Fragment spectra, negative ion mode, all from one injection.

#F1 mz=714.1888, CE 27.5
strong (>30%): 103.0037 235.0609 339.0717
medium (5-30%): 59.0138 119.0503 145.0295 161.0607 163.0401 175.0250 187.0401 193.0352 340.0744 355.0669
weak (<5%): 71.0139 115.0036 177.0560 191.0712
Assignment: Low-mass fragments fit 119.0503 C8H7O-, 103.0037 C3H3O4-, 59.0138 C2H3O2-.

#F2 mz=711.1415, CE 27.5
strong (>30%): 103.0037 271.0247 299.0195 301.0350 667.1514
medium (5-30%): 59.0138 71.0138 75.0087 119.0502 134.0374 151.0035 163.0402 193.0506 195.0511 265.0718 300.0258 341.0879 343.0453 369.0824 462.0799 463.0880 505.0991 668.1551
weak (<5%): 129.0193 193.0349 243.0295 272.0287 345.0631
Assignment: The ion is C30H31O20-.

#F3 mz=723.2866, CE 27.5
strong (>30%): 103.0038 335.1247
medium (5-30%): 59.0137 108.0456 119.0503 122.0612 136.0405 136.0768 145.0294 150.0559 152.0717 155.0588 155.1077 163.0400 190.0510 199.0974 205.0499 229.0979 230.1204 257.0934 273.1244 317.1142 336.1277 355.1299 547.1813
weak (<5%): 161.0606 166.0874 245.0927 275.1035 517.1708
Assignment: Low-mass fragments fit 152.0717 C8H10NO2-, 136.0768 C8H10NO-, 136.0405 C7H6NO2-, 122.0612 C7H8NO-, 119.0503 C8H7O-, 108.0456 C6H6NO-, 103.0038 C3H3O4-, 59.0137 C2H3O2-.

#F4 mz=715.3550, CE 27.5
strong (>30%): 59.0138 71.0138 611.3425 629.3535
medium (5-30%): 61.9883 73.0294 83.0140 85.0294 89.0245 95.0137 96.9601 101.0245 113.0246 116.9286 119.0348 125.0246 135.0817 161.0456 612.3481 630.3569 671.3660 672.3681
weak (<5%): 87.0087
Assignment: Losses from the precursor: CO2 to 671.3660. Fragment formulas: 671.3660 C34H55O13-, 113.0246 C5H5O3-, 101.0245 C4H5O3-, 89.0245 C3H5O3-, 71.0138 C3H3O2-, 59.0138 C2H3O2-. The ion is C35H55O15-. Estimated probability 0.99.

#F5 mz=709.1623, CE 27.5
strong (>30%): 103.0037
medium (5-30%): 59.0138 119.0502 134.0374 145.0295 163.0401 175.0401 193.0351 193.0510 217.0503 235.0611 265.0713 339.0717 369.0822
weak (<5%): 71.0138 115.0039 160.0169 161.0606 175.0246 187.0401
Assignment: Best ion formula, uncertain: C31H33O19-. Estimated probability 0.90.

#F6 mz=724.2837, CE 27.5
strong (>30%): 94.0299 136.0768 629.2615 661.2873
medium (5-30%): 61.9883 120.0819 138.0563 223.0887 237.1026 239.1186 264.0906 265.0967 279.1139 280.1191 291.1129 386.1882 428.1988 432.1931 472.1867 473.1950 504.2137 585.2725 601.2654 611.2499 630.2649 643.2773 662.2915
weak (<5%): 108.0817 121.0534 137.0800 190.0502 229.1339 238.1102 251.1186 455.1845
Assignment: Low-mass fragments fit 138.0563 C7H8NO2-, 136.0768 C8H10NO-, 120.0819 C8H10N-, 94.0299 C5H4NO-.

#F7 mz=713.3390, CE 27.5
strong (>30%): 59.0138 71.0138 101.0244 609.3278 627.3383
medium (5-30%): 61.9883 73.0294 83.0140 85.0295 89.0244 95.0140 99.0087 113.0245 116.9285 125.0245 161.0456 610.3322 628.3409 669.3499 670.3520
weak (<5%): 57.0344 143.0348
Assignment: Losses from the precursor: CO2 to 669.3499. Fragments: 101.0244 C4H5O3-, 71.0138 C3H3O2-, 59.0138 C2H3O2-. The ion is C35H53O15-. Estimated probability 0.98.

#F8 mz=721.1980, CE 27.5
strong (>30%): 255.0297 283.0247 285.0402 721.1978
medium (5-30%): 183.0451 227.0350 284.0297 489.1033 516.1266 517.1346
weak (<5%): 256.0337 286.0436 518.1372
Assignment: Likely formula C33H38O18 ([M-H]-, ion C33H37O18-).

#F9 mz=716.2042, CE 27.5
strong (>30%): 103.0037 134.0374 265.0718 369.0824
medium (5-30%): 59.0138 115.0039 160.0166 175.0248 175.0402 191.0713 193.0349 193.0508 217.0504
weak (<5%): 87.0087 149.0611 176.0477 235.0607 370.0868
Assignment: Low-mass fragments fit 115.0039 C4H3O4-, 103.0037 C3H3O4-, 59.0138 C2H3O2-.

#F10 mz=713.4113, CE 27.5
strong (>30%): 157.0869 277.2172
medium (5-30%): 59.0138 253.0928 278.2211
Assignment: Main product ions: 253.0928 C9H17O8-, 157.0869 C8H13O3-, 59.0138 C2H3O2-. Best ion formula, uncertain: C37H61O13-. Estimated probability 0.64.

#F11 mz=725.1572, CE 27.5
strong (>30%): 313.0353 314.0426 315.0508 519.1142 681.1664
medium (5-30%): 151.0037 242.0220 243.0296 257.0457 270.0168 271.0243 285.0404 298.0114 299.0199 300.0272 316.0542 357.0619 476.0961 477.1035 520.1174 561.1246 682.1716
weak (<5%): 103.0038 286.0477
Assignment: Likely formula C31H34O20 ([M-H]-, ion C31H33O20-).

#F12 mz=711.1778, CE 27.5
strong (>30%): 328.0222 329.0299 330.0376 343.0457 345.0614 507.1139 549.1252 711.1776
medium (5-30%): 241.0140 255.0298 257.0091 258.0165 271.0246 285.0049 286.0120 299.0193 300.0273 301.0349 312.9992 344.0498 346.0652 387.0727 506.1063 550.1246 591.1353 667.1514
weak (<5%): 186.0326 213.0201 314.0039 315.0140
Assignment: Losses from the precursor: C6H10O5 to 549.1252. Likely formula C31H36O19 ([M-H]-, ion C31H35O19-).

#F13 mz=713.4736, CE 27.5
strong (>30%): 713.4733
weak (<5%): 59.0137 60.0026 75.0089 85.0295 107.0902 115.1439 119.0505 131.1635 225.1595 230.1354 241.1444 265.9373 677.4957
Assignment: Low-mass fragments fit 85.0295 C4H5O2-, 75.0089 C2H3O3-, 59.0137 C2H3O2-.

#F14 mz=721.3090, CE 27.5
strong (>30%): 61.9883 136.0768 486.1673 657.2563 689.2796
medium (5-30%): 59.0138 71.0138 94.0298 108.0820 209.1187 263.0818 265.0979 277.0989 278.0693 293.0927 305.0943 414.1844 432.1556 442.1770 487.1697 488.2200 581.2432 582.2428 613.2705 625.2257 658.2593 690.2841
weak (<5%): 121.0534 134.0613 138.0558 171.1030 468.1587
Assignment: Low-mass fragments fit 136.0768 C8H10NO-, 108.0820 C7H10N-, 94.0298 C5H4NO-, 71.0138 C3H3O2-, 59.0138 C2H3O2-.

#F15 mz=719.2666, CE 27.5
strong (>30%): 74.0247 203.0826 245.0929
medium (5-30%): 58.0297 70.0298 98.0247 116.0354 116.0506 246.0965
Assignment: Low-mass fragments fit 116.0506 C8H6N-, 116.0354 C4H6NO3-, 98.0247 C4H4NO2-, 74.0247 C2H4NO2-, 70.0298 C3H4NO-, 58.0297 C2H4NO-. Possible markers: 74.0247 (glycinate).

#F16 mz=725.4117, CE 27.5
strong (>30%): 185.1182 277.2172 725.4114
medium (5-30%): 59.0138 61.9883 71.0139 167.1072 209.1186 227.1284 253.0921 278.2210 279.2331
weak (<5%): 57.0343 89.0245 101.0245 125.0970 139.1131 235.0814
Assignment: Low-mass fragments fit 71.0139 C3H3O2-, 59.0138 C2H3O2-.

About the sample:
Organism listed for the study: Sedum alfredii
Acquired on: Q Exactive
Project: Reference metabolome of Sedum alfredii, several tissues, redundant spectra removed
